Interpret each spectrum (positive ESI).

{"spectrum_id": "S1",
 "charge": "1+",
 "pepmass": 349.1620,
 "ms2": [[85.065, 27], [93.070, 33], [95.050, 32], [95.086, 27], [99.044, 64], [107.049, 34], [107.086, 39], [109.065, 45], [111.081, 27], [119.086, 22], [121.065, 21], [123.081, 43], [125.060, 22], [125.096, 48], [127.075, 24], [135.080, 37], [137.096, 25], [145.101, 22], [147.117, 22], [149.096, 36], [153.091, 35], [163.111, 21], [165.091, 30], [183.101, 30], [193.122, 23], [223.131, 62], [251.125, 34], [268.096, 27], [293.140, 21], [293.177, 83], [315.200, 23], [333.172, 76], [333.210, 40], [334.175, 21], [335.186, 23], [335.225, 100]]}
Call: Ion formula probably C17H26NaO6+. Possibly formed in the source. Estimated probability 0.70. Elutes at 2.8 min.
Peaks:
- 251.125 = C12H20NaO4+
- 223.131 = C11H20NaO3+
- 193.122 = C12H17O2+
- 183.101 = C10H15O3+
- 165.091 = C10H13O2+
- 163.111 = C11H15O+
- 147.117 = C11H15+
- 145.101 = C11H13+
- 137.096 = C9H13O+
- 127.075 = C7H11O2+
- 125.060 = C7H9O2+
- 121.065 = C8H9O+
- 119.086 = C9H11+
- 111.081 = C7H11O+
- 109.065 = C7H9O+
- 107.086 = C8H11+
- 107.049 = C7H7O+
- 99.044 = C5H7O2+
- 95.086 = C7H11+
- 95.050 = C6H7O+
- 93.070 = C7H9+
- 85.065 = C5H9O+

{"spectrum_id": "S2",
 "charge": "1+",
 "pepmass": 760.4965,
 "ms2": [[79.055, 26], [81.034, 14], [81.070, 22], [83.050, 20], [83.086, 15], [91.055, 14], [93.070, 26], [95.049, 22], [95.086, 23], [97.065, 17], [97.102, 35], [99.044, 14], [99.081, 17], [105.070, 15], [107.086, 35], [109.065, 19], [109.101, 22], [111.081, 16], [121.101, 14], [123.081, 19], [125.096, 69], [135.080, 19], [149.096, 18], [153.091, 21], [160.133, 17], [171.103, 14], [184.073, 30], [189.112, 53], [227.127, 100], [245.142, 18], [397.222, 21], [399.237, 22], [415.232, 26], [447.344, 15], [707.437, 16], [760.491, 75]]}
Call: By mass alone: 160.133 C8H18NO2+, 111.081 C7H11O+, 109.101 C8H13+, 109.065 C7H9O+, 107.086 C8H11+, 105.070 C8H9+, 99.081 C6H11O+, 99.044 C5H7O2+, 97.102 C7H13+, 97.065 C6H9O+, 95.086 C7H11+, 95.049 C6H7O+, 93.070 C7H9+, 91.055 C7H7+, 83.086 C6H11+, 83.050 C5H7O+, 81.070 C6H9+, 81.034 C5H5O+, 79.055 C6H7+. Elutes at 4.7 min.

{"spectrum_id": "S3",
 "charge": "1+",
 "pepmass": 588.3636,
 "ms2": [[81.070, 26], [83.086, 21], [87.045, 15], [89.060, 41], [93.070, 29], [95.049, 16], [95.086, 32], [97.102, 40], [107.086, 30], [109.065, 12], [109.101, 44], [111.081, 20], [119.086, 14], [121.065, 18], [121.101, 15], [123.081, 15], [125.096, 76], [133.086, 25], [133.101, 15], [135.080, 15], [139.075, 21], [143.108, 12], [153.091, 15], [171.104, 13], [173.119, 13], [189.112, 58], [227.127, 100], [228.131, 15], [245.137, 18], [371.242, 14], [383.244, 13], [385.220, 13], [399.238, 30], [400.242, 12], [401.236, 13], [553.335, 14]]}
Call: By mass alone: 121.065 C8H9O+, 119.086 C9H11+, 111.081 C7H11O+, 109.101 C8H13+, 109.065 C7H9O+, 107.086 C8H11+, 97.102 C7H13+, 95.086 C7H11+, 95.049 C6H7O+, 93.070 C7H9+, 89.060 C4H9O2+, 87.045 C4H7O2+, 83.086 C6H11+, 81.070 C6H9+. Ranked ion formulas (unconfirmed): C32H50N3O7+ (score 0.42, explains 100%). Elutes at 5.2 min.

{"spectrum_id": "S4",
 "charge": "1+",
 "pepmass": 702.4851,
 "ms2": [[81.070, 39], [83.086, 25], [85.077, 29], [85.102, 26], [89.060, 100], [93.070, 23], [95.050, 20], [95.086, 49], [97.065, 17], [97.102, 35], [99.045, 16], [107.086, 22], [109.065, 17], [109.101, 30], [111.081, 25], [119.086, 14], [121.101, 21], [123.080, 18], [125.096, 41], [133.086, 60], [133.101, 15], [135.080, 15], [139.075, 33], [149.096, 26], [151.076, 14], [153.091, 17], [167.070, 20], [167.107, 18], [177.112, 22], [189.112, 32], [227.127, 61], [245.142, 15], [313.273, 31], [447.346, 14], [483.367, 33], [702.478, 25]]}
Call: By mass alone: 151.076 C9H11O2+, 119.086 C9H11+, 111.081 C7H11O+, 109.101 C8H13+, 109.065 C7H9O+, 107.086 C8H11+, 97.102 C7H13+, 97.065 C6H9O+, 95.086 C7H11+, 95.050 C6H7O+, 93.070 C7H9+, 89.060 C4H9O2+, 85.102 C6H13+, 85.077 C4H9N2+, 83.086 C6H11+, 81.070 C6H9+. Elutes at 5.9 min.

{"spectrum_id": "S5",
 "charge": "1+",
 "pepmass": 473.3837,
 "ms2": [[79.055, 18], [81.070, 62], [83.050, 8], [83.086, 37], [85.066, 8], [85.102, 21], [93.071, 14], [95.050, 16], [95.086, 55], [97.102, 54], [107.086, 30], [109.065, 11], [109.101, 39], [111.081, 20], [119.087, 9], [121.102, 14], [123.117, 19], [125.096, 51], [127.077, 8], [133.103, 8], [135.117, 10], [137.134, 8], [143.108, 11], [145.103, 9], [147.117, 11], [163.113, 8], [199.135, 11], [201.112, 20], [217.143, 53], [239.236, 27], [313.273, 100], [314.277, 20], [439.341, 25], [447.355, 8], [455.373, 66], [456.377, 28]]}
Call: Ion formula probably C27H53O6+. Elutes at 5.9 min.
Peaks:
- 455.373 = C27H51O5+
- 439.341 = C26H47O5+
- 313.273 = C19H37O3+
- 239.236 = C16H31O+
- 217.143 = C11H21O4+
- 201.112 = C10H17O4+
- 147.117 = C11H15+
- 135.117 = C10H15+
- 123.117 = C9H15+
- 111.081 = C7H11O+
- 109.101 = C8H13+
- 109.065 = C7H9O+
- 107.086 = C8H11+
- 97.102 = C7H13+
- 95.086 = C7H11+
- 95.050 = C6H7O+
- 85.102 = C6H13+
- 83.086 = C6H11+
- 81.070 = C6H9+
- 79.055 = C6H7+

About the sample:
Listed for the study as a whole: Homo sapiens, environmental samples
Acquired on: Orbitrap (Q-Exactive)
Preparation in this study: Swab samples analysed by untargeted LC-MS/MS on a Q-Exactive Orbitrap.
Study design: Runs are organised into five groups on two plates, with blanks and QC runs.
Sample metadata: material: swab
